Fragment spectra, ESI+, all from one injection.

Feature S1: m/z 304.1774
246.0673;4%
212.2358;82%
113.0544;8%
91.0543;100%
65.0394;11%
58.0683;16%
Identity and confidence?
Best ion formula, uncertain: C14H26NO6+. The call may need more than this one scan. (p = 0.66). tR 2253 s.
Possible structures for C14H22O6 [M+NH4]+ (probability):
  C=C(C)C(=O)OCCOCCOCCOC(=O)C(=C)C 0.45
  not listed 0.55
Annotated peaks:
  65.0394: C5H5+
  91.0543: C7H7+

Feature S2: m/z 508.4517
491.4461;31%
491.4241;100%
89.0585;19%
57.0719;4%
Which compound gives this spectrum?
Losses from the precursor: NH3 to 491.4241. Tentative formulas, best first: C35H58NO+ 0.84. tR 2257 s.

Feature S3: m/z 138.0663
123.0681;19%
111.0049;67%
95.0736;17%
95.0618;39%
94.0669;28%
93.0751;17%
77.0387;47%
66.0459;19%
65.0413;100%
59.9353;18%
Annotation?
Losses from the precursor: HNCO to 95.0618. By mass alone: 77.0387 C6H5+. tR 2271 s.

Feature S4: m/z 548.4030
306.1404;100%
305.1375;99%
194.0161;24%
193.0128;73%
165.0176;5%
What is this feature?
Tentative formulas, best first: C29H59NO6P+ 0.13. tR 2271 s.

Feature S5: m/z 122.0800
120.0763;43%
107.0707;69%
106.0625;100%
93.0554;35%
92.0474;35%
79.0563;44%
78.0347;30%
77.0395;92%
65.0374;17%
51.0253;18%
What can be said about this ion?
By mass alone: 107.0707 C4H11O3+, 93.0554 C3H9O3+. tR 2279 s.

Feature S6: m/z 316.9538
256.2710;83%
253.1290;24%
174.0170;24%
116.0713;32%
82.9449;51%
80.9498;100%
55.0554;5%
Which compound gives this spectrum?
By mass alone: 116.0713 C5H10NO2+, 55.0554 C4H7+. tR 2281 s.

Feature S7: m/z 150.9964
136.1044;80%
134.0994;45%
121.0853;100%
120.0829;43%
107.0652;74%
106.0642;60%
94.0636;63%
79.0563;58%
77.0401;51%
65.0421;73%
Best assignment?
Unassigned. tR 2283 s.

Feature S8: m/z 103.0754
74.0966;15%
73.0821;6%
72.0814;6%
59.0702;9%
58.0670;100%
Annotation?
Ion formula C5H11O2+; adduct and structure open. Some main peaks are unassigned, so the spectrum may be mixed. tR 2284 s.

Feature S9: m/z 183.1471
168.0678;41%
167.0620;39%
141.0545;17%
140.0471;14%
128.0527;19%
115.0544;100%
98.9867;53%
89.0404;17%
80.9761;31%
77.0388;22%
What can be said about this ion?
Not annotated. tR 2284 s.

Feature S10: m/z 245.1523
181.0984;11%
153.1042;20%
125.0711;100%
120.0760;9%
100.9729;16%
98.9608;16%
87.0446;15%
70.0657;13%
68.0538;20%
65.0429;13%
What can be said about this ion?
By mass alone: 87.0446 C4H7O2+, 70.0657 C4H8N+. tR 2288 s.

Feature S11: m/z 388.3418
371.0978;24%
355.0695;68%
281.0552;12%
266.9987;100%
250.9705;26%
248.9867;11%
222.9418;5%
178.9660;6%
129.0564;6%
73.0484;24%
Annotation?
Likely siloxane background ion. (p = 0.95). tR 2291 s.

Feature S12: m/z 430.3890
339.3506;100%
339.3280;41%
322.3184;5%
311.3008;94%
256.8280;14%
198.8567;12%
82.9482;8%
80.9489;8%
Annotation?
Best ion formula, uncertain: C25H52NO4+. (p = 0.55). tR 2291 s.
Annotated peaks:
  339.3280: C22H43O2+ loss of C3H9NO2

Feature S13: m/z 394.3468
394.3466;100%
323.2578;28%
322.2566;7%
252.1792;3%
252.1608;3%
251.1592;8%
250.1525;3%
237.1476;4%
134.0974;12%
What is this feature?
Best ion formula, uncertain: C28H44N+. The call may need more than this one scan. tR 2301 s.

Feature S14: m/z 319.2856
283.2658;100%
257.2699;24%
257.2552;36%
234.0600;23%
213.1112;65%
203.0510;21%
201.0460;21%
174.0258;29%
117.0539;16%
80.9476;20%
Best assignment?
Losses from the precursor: 2 H2O to 283.2658. By mass alone: 117.0539 C5H9O3+. tR 2303 s.

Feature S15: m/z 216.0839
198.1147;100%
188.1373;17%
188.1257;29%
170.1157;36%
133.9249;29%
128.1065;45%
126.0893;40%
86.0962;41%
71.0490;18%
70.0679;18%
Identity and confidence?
By mass alone: 86.0962 C5H12N+. Commonly read as 86.0962 (leucine or isoleucine immonium), though other structures fit. tR 2306 s.

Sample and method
Source given for the study: vinegar
Instrument: Agilent 5977B,  TripleTOF5600
This injection: material: commercial vinegar
Data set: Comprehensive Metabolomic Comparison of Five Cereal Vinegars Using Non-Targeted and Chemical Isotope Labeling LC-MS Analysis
